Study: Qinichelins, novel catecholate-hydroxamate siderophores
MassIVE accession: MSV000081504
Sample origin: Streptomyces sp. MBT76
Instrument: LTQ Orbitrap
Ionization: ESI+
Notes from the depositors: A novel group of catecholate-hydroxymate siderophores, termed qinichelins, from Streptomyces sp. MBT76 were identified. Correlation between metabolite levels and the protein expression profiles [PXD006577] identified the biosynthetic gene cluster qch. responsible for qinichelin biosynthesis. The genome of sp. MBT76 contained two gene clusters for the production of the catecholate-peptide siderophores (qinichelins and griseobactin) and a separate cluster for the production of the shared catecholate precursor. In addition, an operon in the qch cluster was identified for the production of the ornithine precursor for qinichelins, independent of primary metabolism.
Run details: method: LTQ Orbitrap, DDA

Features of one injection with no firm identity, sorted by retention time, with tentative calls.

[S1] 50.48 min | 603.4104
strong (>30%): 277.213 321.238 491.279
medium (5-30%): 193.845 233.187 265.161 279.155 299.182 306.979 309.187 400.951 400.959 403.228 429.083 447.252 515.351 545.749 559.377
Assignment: Ion formula probably C32H59O10+. A better scan would help confirm this. Much of the strong signal is not assigned to this ion.

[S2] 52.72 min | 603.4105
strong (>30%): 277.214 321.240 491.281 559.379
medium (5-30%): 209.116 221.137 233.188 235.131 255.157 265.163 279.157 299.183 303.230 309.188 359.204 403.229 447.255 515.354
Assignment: Ion formula probably C32H59O10+. The call may need more than this one scan.
Ranked candidates for C32H58O10 [M+H]+: 0.17 Igepal CA, CC(C)(C)CC(C)(C)c1ccc(OCCOCCOCCOCCOCCOCCOCCOCCOCCO)cc1; 0.83 not listed
Fragment ions: 559.379 = C30H55O9+ (loss of C2H4O); 515.354 = C28H51O8+ (loss of C4H8O2); 491.281 = C24H43O10+; 447.255 = C22H39O9+; 403.229 = C20H35O8+; 359.204 = C18H31O7+; 321.240 = C20H33O3+; 309.188 = C14H29O7+; 303.230 = C20H31O2+; 299.183 = C16H27O5+; 279.157 = C16H23O4+; 277.214 = C18H29O2+; 265.163 = C12H25O6+; 255.157 = C14H23O4+; 235.131 = C14H19O3+; 233.188 = C16H25O+; 221.137 = C10H21O5+; 209.116 = C12H17O3+

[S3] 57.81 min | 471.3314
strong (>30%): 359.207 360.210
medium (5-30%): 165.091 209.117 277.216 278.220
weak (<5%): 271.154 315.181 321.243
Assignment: Tentatively CC(C)(C)CC(C)(C)c1ccc(OCCOCCOCCOCCOCCOCCO)cc1 or a related isomer (C26H46O7, [M+H]+). Class: Benzene and substituted derivatives.
Ranked candidates for C26H46O7 [M+H]+: 0.35 CC(C)(C)CC(C)(C)c1ccc(OCCOCCOCCOCCOCCOCCO)cc1; 0.65 not listed
Fragment ions: 359.207 = C18H31O7+; 321.243 = C20H33O3+; 277.216 = C18H29O2+; 271.154 = C14H23O5+; 209.117 = C12H17O3+; 165.091 = C10H13O2+
